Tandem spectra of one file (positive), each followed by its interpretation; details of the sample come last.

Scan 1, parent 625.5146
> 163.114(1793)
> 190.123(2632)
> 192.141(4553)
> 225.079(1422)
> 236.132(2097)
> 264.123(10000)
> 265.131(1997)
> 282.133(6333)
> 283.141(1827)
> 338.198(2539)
Tentative composition C39H70NaO4+. This ion alone may not settle the call. Some main peaks are unassigned, so the spectrum may be mixed. RT = 6.2 min

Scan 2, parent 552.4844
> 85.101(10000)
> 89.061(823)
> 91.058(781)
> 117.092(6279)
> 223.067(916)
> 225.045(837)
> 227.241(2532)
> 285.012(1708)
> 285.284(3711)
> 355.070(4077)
The ion is C30H66NO7+. A better scan would help confirm this. RT = 6.2 min

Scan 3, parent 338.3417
> 81.070(3831) "C6H9+"
> 83.086(5884) "C6H11+"
> 95.086(4209) "C7H11+"
> 97.101(6162) "C7H13+"
> 109.101(2942) "C8H13+"
> 111.117(2896) "C8H15+"
> 135.117(3230) "C10H15+"
> 303.304(3503) "C22H39+ loss of H2O + NH3"
> 321.315(3997) "C22H41O+ loss of NH3"
> 338.342(10000) "C22H44NO+ (precursor)"
Likely formula C22H43NO ([M+H]+, ion C22H44NO+). Class: Fatty Acyls. RT = 6.2 min

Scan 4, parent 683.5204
> 182.082(1134) "C9H12NO3+"
> 216.139(956) "C14H18NO+"
> 228.087(2241) "C10H14NO5+"
> 262.144(1586) "C15H20NO3+"
> 290.138(1119) "C16H20NO4+"
> 308.149(10000) "C16H22NO5+"
> 309.155(1777)
> 512.359(940) "C28H50NO7+"
> 519.366(2529) "C26H51N2O8+"
> 520.369(1006)
Tentative composition C38H71N2O8+. This ion alone may not settle the call. RT = 6.2 min

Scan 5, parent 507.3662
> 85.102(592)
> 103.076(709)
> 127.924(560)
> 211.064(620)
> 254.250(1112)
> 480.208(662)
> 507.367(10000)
The ion is C28H52NaO6+. This ion alone may not settle the call. RT = 6.2 min

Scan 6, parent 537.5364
> 281.295(2908) "C18H37N2+"
> 282.235(314)
> 282.250(414)
> 282.278(10000) "C18H36NO+"
> 283.282(2195)
> 299.305(2026) "C18H39N2O+"
> 300.309(493)
> 496.346(253)
> 497.288(365)
> 537.537(545) "C34H69N2O2+ (precursor)"
[M+H]+ of C34H68N2O2; a weak lead is N-[2-(hexadecanoylamino)ethyl]hexadecanamide, CCCCCCCCCCCCCCCC(=O)NCCNC(=O)CCCCCCCCCCCCCCC or something close to it. RT = 6.2 min.
Candidates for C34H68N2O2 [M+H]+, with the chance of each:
N-[2-(hexadecanoylamino)ethyl]hexadecanamide, CCCCCCCCCCCCCCCC(=O)NCCNC(=O)CCCCCCCCCCCCCCC: 0.68
none of these: 0.32

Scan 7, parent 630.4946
> 141.055(876) "C7H9O3+"
> 151.078(2416)
> 169.050(3708) "C8H9O4+"
> 169.086(1216) "C9H13O3+"
> 195.066(3298) "C10H11O4+"
> 197.081(3115) "C10H13O4+"
> 223.061(2354) "C11H11O5+"
> 241.071(10000) "C11H13O6+"
> 242.074(1472)
> 259.082(1797) "C11H15O7+"
Likely formula C35H64O8 ([M+NH4]+, ion C35H68NO8+). RT = 6.2 min

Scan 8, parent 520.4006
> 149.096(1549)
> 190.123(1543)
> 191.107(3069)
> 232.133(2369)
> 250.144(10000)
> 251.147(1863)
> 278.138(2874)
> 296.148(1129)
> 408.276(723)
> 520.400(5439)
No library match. Formula candidates: C31H54NO5+ (85% of fragment height). Assuming C31H54NO5+: main product ions: 408.276 C23H38NO5+, 296.148 C15H22NO5+, 278.138 C15H20NO4+, 250.144 C14H20NO3+, 232.133 C14H18NO2+, 191.107 C12H15O2+, 190.123 C12H16NO+, 149.096 C10H13O+. RT = 6.2 min

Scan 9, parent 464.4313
> 85.101(1495) "C6H13+"
> 89.060(10000)
> 107.070(835) "C4H11O3+"
> 129.988(586)
> 133.086(4526)
> 151.097(792) "C6H15O4+"
> 177.112(1079)
> 195.123(3894) "C8H19O5+"
> 447.404(3030) "C26H55O5+ loss of NH3"
> 448.408(1166)
[M+NH4]+ of C26H54O5; a weak lead is 2-[2-[2-(2-octadecoxyethoxy)ethoxy]ethoxy]ethanol, CCCCCCCCCCCCCCCCCCOCCOCCOCCOCCO or something close to it. Class: Organooxygen compounds. RT = 6.3 min.
Candidates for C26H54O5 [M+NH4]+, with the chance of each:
2-[2-[2-(2-octadecoxyethoxy)ethoxy]ethoxy]ethanol, CCCCCCCCCCCCCCCCCCOCCOCCOCCOCCO: 0.69
none of these: 0.31

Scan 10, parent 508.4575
> 85.102(1239) "C6H13+"
> 89.060(10000)
> 133.086(5098)
> 177.115(1054)
> 239.149(1642) "C10H23O6+"
> 254.251(445)
> 282.283(436)
> 447.354(429)
> 491.440(1425)
> 492.437(409)
[M+NH4]+ of C28H58O6; a weak lead is 2-[2-[2-[2-(2-octadecoxyethoxy)ethoxy]ethoxy]ethoxy]ethanol, CCCCCCCCCCCCCCCCCCOCCOCCOCCOCCOCCO or something close to it. Class: Organooxygen compounds. RT = 6.3 min.
Candidates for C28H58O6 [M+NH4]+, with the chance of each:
2-[2-[2-[2-(2-octadecoxyethoxy)ethoxy]ethoxy]ethoxy]ethanol, CCCCCCCCCCCCCCCCCCOCCOCCOCCOCCOCCO: 0.57
none of these: 0.43

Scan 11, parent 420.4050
> 85.101(1492) "C6H13+"
> 89.060(10000)
> 90.063(477)
> 97.101(442) "C7H13+"
> 107.071(673) "C4H11O3+"
> 133.086(2954)
> 151.097(7041) "C6H15O4+"
> 152.100(509)
> 403.379(1158) "C24H51O4+ loss of NH3"
> 404.384(369)
[M+NH4]+ of C24H50O4; a weak lead is 2-[2-(2-octadecoxyethoxy)ethoxy]ethanol, CCCCCCCCCCCCCCCCCCOCCOCCOCCO or something close to it. RT = 6.3 min.
Candidates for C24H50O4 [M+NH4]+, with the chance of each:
2-[2-(2-octadecoxyethoxy)ethoxy]ethanol, CCCCCCCCCCCCCCCCCCOCCOCCOCCO: 0.66
CC(C)CCCCCCCCCCCCCCCOCCOCCOCCO (in silico): 0.03
none of these: 0.31

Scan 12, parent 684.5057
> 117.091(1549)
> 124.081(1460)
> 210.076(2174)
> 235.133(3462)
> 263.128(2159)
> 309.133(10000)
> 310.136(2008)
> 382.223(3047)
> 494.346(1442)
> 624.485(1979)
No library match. No formula scored well. Neutral losses: C2H4O2 to 624.485. RT = 6.3 min

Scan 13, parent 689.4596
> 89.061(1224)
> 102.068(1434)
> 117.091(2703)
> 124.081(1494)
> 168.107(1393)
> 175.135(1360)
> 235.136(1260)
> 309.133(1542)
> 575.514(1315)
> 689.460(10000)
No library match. No formula scored well. RT = 6.3 min

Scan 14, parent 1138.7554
> 107.049(2720) "C7H7O+"
> 149.060(1802) "C9H9O2+"
> 163.112(5747) "C11H15O+"
> 219.175(10000) "C15H23O+"
> 563.228(6313)
> 564.231(1952)
> 619.291(2881)
> 675.353(2474) "C40H51O9+"
> 729.291(1567) "C41H45O12+"
> 731.417(2542) "C44H59O9+"
Tentative composition C69H104NO12+. RT = 6.3 min.
Candidates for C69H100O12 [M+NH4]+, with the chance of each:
CC(C)(C)c1cc(CCC(=O)OC(OC(=O)CCc2cc(C(C)(C)C)c(O)c(C(C)(C)C)c2)(OC(=O)CCc2cc(C(C)(C)C)c(O)c(C(C)(C)C)c2)OC(=O)CCc2cc(C(C)(C)C)c(O)c(C(C)(C)C)c2)cc(C(C)(C)C)c1O: 0.11
CC(C)(C)c1cc(CCC(=O)OCC(COC(=O)CCc2cc(C(C)(C)C)c(O)c(C(C)(C)C)c2)(COC(=O)CCc2cc(C(C)(C)C)c(O)c(C(C)(C)C)c2)COC(=O)CCc2cc(C(C)(C)C)c(O)c(C(C)(C)C)c2)ccc1O: 0.09
none of these: 0.80

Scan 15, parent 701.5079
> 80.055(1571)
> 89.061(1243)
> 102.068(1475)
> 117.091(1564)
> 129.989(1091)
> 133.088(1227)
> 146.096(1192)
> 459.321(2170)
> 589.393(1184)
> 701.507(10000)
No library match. No formula scored well. RT = 6.3 min

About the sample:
Organism: Zea mays
Mass spectrometer: Q-Exactive
Study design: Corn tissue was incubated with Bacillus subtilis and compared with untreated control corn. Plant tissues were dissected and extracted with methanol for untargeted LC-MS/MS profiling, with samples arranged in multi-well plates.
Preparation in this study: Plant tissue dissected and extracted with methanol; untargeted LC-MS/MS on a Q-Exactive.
Material: corn plant tissue
Treatment: untreated control
Extract: methanol
Dataset: Corn-Bacillus Interaction V
